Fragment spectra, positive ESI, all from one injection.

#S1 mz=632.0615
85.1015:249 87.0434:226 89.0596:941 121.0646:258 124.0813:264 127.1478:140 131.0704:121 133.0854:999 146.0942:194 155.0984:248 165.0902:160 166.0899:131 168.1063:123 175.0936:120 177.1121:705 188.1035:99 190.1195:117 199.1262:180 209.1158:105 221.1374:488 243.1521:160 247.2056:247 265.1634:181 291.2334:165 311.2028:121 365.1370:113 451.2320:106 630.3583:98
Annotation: By mass alone: 131.0704 C6H11O3+, 127.1478 C9H19+, 89.0596 C4H9O2+, 85.1015 C6H13+. Possible markers: 89.0596 (polyethylene glycol unit). Formula: undetermined. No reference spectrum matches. Retention 6.0 min.

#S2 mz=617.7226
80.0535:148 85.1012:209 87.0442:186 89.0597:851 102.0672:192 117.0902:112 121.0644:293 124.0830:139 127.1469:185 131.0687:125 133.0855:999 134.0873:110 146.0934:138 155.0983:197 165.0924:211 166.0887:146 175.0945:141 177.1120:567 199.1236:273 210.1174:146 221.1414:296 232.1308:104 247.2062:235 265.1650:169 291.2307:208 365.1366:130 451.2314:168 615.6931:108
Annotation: By mass alone: 89.0597 C4H9O2+, 87.0442 C4H7O2+, 85.1012 C6H13+. Possible markers: 89.0597 (polyethylene glycol unit). Formula: undetermined. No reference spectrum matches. Retention 6.0 min.

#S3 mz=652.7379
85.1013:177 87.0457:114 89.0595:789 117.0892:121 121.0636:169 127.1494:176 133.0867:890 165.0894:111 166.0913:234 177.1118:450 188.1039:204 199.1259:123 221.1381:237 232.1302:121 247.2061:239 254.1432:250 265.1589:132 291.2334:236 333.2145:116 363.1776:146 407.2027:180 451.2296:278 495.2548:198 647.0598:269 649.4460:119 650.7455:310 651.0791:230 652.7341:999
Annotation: By mass alone: 133.0867 C6H13O3+, 89.0595 C4H9O2+, 85.1013 C6H13+. Possible markers: 133.0867 (polyethylene glycol unit), 89.0595 (polyethylene glycol unit). Formula: undetermined. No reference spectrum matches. Retention 6.0 min.

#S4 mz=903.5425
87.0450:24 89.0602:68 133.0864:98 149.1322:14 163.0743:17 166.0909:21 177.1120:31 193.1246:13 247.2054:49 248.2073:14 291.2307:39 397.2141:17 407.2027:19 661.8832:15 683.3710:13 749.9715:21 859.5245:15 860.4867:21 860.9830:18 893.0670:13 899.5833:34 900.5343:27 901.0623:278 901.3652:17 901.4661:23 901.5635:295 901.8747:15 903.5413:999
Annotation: By mass alone: 133.0864 C6H13O3+, 89.0602 C4H9O2+. Possible markers: 133.0864 (polyethylene glycol unit), 89.0602 (polyethylene glycol unit). Formula: undetermined. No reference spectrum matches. Retention 6.0 min.

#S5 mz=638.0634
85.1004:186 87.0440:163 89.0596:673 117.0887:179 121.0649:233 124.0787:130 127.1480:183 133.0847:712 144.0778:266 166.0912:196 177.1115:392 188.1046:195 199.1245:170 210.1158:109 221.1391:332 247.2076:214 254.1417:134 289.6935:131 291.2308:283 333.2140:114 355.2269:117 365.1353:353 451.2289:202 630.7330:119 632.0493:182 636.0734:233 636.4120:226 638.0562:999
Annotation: By mass alone: 127.1480 C9H19+, 121.0649 C8H9O+, 89.0596 C4H9O2+, 87.0440 C4H7O2+. Possible markers: 89.0596 (polyethylene glycol unit). Formula: undetermined. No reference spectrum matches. Retention 6.0 min.

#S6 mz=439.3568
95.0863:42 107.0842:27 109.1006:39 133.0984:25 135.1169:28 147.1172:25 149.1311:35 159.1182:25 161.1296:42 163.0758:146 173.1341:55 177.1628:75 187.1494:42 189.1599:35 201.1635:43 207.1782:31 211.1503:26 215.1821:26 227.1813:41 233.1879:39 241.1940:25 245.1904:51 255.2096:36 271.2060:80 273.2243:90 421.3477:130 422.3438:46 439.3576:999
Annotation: Ion formula C30H47O2+; adduct and structure open. Retention 6.1 min.

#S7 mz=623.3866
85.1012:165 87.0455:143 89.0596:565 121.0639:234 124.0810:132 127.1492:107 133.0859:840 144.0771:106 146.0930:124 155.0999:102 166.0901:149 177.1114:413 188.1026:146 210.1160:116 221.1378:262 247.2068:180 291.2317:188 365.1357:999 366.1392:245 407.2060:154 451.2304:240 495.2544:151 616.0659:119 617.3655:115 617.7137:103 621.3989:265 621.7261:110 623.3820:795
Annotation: By mass alone: 144.0771 C5H10N3O2+, 133.0859 C6H13O3+, 89.0596 C4H9O2+, 85.1012 C6H13+. Possible markers: 133.0859 (polyethylene glycol unit), 89.0596 (polyethylene glycol unit). Formula: undetermined. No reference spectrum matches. Retention 6.1 min.

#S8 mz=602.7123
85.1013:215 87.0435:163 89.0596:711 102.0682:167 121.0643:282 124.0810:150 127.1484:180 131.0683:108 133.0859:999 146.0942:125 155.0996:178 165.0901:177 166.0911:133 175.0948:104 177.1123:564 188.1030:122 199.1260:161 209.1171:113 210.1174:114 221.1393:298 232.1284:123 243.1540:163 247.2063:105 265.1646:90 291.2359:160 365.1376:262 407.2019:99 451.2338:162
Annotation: By mass alone: 133.0859 C6H13O3+, 127.1484 C9H19+, 89.0596 C4H9O2+, 87.0435 C4H7O2+, 85.1013 C6H13+. Possible markers: 133.0859 (polyethylene glycol unit), 89.0596 (polyethylene glycol unit). Formula: undetermined. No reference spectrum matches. Retention 6.1 min.

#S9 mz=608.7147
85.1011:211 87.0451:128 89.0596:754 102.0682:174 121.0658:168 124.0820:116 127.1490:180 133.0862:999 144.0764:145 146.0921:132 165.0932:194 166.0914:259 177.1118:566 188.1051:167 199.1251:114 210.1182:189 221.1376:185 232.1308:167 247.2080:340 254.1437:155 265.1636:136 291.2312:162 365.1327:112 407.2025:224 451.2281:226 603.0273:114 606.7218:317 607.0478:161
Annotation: By mass alone: 146.0921 C5H12N3O2+, 144.0764 C5H10N3O2+, 133.0862 C6H13O3+, 89.0596 C4H9O2+, 85.1011 C6H13+. Possible markers: 133.0862 (polyethylene glycol unit), 89.0596 (polyethylene glycol unit). Formula: undetermined. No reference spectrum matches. Retention 6.1 min.

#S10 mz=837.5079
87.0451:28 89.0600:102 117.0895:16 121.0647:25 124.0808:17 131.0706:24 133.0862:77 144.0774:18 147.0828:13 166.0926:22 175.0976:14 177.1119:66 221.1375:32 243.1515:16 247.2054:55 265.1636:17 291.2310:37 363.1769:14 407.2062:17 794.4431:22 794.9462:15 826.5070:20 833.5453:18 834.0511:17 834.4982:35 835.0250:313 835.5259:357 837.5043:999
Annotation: By mass alone: 133.0862 C6H13O3+, 131.0706 C6H11O3+, 121.0647 C8H9O+, 89.0600 C4H9O2+. Possible markers: 133.0862 (polyethylene glycol unit), 89.0600 (polyethylene glycol unit). Formula: undetermined. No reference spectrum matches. Retention 6.1 min.

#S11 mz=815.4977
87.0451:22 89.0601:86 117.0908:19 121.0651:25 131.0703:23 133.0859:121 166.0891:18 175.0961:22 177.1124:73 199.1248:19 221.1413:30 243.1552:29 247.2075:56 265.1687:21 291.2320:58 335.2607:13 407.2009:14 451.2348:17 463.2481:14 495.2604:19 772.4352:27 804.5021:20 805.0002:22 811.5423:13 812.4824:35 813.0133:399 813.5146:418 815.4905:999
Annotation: By mass alone: 133.0859 C6H13O3+, 131.0703 C6H11O3+, 121.0651 C8H9O+, 89.0601 C4H9O2+. Possible markers: 133.0859 (polyethylene glycol unit), 89.0601 (polyethylene glycol unit). Formula: undetermined. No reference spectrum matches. Retention 6.1 min.

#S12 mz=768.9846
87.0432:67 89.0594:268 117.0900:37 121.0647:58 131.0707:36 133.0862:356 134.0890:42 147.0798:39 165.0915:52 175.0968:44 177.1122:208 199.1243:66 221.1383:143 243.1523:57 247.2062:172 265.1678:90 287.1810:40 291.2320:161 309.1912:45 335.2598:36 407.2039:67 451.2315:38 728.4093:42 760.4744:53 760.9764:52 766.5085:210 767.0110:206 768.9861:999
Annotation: By mass alone: 165.0915 C10H13O2+, 133.0862 C6H13O3+, 131.0707 C6H11O3+, 121.0647 C8H9O+, 89.0594 C4H9O2+. Possible markers: 133.0862 (polyethylene glycol unit), 89.0594 (polyethylene glycol unit). Formula: undetermined. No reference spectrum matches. Retention 6.1 min.

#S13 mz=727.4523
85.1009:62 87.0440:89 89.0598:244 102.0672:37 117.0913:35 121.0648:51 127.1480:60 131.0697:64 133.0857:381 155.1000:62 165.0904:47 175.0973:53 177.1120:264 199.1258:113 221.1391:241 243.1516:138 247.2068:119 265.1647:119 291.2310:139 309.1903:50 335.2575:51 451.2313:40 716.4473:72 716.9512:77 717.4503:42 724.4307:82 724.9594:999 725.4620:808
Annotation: By mass alone: 127.1480 C9H19+, 121.0648 C8H9O+, 89.0598 C4H9O2+, 87.0440 C4H7O2+, 85.1009 C6H13+. Possible markers: 89.0598 (polyethylene glycol unit). Formula: undetermined. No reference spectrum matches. Retention 6.1 min.

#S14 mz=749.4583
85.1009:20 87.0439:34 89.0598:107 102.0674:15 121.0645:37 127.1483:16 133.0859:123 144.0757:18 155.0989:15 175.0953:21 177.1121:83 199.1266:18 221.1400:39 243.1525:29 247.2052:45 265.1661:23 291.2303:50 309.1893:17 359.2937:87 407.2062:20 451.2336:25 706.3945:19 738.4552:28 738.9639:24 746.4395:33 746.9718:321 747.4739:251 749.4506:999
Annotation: By mass alone: 133.0859 C6H13O3+, 127.1483 C9H19+, 89.0598 C4H9O2+, 87.0439 C4H7O2+, 85.1009 C6H13+. Possible markers: 133.0859 (polyethylene glycol unit), 89.0598 (polyethylene glycol unit). Formula: undetermined. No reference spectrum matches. Retention 6.1 min.

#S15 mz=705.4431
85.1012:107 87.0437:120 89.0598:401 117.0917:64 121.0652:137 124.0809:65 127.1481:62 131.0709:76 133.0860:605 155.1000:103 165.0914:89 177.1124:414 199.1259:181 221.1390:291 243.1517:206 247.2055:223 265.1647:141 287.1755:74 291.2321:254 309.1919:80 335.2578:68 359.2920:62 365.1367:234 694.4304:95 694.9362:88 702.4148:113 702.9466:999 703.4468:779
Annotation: By mass alone: 165.0914 C10H13O2+, 133.0860 C6H13O3+, 131.0709 C6H11O3+, 127.1481 C9H19+, 121.0652 C8H9O+, 117.0917 C6H13O2+, 89.0598 C4H9O2+, 87.0437 C4H7O2+, 85.1012 C6H13+. Possible markers: 133.0860 (polyethylene glycol unit), 89.0598 (polyethylene glycol unit). Formula: undetermined. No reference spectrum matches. Retention 6.1 min.

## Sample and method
Organism or sample type: Homo sapiens
Mass spectrometer: maXis
Preparation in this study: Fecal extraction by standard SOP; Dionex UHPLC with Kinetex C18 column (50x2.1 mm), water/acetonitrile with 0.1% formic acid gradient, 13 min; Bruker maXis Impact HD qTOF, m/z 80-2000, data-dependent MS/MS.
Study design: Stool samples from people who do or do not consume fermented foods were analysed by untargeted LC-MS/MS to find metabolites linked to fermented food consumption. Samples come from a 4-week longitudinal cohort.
Material: feces
Data set: Danone fermentation study
Repository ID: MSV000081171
